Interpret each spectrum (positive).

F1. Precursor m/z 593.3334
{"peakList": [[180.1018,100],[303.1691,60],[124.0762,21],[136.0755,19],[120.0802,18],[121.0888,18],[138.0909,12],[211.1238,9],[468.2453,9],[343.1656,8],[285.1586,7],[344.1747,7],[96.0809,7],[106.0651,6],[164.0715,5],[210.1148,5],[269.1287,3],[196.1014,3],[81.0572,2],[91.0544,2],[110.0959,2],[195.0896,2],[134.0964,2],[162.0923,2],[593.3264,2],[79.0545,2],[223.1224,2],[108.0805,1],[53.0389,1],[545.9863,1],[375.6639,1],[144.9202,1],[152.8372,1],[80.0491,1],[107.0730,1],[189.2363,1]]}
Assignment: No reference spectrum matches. Formula: undetermined. Low-mass fragments fit 136.0755 C8H10NO+, 124.0762 C7H10NO+, 96.0809 C6H10N+. Often a marker: 136.0755 (tyrosine immonium); isomers are possible. Retention 250 s.

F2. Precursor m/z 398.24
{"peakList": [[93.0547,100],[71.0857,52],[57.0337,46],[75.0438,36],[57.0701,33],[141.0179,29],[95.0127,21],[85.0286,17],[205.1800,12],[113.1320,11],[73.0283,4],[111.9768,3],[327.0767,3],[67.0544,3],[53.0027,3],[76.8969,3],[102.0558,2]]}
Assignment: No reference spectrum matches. Formula: undetermined. Low-mass fragments fit 93.0547 C3H9O3+, 71.0857 C5H11+, 57.0337 C3H5O+. Retention 246 s.

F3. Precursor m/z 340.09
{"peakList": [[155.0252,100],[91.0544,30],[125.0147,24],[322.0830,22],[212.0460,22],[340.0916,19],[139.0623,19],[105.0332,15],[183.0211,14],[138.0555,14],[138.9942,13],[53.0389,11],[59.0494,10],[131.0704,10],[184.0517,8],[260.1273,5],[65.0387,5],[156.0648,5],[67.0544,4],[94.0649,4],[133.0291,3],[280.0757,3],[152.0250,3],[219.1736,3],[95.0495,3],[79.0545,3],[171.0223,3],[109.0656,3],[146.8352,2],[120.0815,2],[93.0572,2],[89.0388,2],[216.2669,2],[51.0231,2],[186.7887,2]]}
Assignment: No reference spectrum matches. Formula: undetermined. Low-mass fragments fit 138.0555 C7H8NO2+, 105.0332 C7H5O+, 91.0544 C7H7+. Often a marker: 105.0332 (benzoyl), 91.0544 (benzyl or tropylium); isomers are possible. Retention 248 s.

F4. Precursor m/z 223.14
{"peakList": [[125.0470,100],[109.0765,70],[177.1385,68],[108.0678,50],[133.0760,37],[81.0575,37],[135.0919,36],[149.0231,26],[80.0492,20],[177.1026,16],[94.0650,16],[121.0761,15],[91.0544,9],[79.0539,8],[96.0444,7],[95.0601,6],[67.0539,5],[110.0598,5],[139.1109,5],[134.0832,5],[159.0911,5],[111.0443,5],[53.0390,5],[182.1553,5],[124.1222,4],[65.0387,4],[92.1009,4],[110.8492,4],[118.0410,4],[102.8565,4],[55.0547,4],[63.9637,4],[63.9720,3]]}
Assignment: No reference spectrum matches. Formula: undetermined. Low-mass fragments fit 67.0539 C5H7+. Retention 251 s.

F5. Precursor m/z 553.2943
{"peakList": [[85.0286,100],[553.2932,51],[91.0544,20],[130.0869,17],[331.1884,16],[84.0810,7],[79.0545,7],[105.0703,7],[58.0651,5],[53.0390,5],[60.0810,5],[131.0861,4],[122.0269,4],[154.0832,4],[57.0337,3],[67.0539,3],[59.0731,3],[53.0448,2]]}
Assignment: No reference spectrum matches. Formula: undetermined. Low-mass fragments fit 91.0544 C7H7+, 85.0286 C4H5O2+, 84.0810 C5H10N+. Often a marker: 91.0544 (benzyl or tropylium), 85.0286 (the acylcarnitine marker); isomers are possible. Retention 251 s.

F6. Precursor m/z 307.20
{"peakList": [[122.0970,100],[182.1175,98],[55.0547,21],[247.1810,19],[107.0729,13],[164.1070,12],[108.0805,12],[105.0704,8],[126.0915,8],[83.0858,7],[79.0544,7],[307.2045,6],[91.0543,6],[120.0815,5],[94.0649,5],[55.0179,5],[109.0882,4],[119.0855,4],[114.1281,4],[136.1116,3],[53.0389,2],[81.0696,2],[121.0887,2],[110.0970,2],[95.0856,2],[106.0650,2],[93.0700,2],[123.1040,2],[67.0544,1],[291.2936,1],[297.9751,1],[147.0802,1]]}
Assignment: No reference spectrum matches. Formula: undetermined. Low-mass fragments fit 164.1070 C10H14NO+, 122.0970 C8H12N+, 55.0547 C4H7+. Retention 249 s.

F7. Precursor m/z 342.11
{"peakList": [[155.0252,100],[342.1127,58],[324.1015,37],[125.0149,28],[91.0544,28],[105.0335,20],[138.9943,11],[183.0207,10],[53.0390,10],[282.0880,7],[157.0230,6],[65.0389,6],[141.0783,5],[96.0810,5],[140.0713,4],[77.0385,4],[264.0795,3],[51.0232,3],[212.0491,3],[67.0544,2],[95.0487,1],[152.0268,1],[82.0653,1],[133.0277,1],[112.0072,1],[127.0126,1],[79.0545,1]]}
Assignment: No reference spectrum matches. Formula: undetermined. Low-mass fragments fit 91.0544 C7H7+, 65.0389 C5H5+, 53.0390 C4H5+. Often a marker: 91.0544 (benzyl or tropylium); isomers are possible. Retention 249 s.

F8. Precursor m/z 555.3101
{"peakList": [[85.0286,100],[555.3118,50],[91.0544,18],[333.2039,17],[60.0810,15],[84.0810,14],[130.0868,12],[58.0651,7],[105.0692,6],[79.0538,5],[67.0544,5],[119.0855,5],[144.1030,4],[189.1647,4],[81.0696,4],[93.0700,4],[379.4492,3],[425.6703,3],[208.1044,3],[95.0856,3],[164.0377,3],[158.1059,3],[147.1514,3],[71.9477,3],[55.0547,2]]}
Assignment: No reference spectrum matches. Formula: undetermined. Low-mass fragments fit 91.0544 C7H7+, 85.0286 C4H5O2+, 60.0810 C3H10N+. Often a marker: 91.0544 (benzyl or tropylium), 85.0286 (the acylcarnitine marker); isomers are possible. Retention 250 s.

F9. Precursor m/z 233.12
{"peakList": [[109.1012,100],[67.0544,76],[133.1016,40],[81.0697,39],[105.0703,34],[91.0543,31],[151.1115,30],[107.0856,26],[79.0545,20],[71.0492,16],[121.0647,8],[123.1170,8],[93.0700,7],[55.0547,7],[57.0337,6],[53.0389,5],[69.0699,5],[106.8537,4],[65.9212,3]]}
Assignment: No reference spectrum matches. Formula: undetermined. Low-mass fragments fit 109.1012 C8H13+, 81.0697 C6H9+, 67.0544 C5H7+. Retention 248 s.

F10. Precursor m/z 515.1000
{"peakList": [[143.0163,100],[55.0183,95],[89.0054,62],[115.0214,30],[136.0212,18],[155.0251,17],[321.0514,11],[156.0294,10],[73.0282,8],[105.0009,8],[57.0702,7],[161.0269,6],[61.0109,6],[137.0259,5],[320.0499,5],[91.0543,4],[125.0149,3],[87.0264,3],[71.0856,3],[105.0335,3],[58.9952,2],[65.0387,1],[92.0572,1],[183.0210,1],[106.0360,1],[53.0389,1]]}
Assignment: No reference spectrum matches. Formula: undetermined. Low-mass fragments fit 156.0294 C6H6NO4+, 73.0282 C3H5O2+, 55.0183 C3H3O+. Retention 249 s.

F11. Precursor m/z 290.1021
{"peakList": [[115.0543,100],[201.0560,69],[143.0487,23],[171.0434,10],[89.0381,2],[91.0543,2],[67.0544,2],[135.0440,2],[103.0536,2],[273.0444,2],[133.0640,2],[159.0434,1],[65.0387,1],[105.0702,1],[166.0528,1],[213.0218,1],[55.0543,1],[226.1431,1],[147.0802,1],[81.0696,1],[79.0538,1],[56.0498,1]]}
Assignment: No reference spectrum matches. Formula: undetermined. Low-mass fragments fit 143.0487 C10H7O+, 115.0543 C9H7+. Retention 246 s.

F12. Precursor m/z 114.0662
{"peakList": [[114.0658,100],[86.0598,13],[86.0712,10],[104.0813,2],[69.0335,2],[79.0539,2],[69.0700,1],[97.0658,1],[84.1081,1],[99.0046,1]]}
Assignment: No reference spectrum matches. Formula: undetermined. Low-mass fragments fit 86.0712 C3H8N3+, 86.0598 C4H8NO+, 69.0335 C4H5O+. Retention 251 s.

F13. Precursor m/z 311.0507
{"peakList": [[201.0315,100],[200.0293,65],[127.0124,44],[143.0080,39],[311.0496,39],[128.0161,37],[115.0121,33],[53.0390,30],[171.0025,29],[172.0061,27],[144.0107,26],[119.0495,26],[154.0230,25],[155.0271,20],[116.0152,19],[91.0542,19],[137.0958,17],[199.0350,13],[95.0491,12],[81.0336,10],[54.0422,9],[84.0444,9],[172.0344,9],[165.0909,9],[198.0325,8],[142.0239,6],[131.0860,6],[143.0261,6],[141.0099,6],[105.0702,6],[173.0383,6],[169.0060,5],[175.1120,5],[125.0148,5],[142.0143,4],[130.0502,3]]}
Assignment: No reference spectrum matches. Formula: undetermined. Low-mass fragments fit 95.0491 C6H7O+, 91.0542 C7H7+, 53.0390 C4H5+. Often a marker: 91.0542 (benzyl or tropylium); isomers are possible. Retention 248 s.

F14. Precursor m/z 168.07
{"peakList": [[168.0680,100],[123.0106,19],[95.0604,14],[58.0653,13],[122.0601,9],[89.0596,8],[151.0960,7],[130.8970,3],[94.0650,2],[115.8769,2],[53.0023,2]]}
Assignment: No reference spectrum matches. Formula: undetermined. Low-mass fragments fit 95.0604 C5H7N2+, 89.0596 C4H9O2+, 58.0653 C3H8N+. Often a marker: 89.0596 (polyethylene glycol unit); isomers are possible. Retention 253 s.

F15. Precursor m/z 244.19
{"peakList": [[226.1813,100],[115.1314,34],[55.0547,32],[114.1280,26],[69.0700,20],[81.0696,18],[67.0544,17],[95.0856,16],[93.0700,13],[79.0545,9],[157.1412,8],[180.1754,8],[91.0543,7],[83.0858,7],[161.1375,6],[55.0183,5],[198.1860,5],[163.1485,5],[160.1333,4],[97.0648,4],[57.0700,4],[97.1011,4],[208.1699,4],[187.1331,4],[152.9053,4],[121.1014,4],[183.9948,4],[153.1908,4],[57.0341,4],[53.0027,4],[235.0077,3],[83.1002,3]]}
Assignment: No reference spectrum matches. Formula: undetermined. Low-mass fragments fit 114.1280 C7H16N+, 69.0700 C5H9+, 55.0547 C4H7+. Retention 247 s.

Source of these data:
Organism: Homo sapiens
MS platform: Q Exactive
Study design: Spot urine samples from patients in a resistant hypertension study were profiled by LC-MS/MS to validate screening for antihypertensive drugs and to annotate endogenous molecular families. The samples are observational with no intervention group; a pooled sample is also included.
This injection: smoking: NonSmoker; material: urine; clinical group: resistant hypertension patients; method: pHILIC, Q Exactive, positive mode MS/MS; extract: chloroform/methanol/water (1:3:1)
Title: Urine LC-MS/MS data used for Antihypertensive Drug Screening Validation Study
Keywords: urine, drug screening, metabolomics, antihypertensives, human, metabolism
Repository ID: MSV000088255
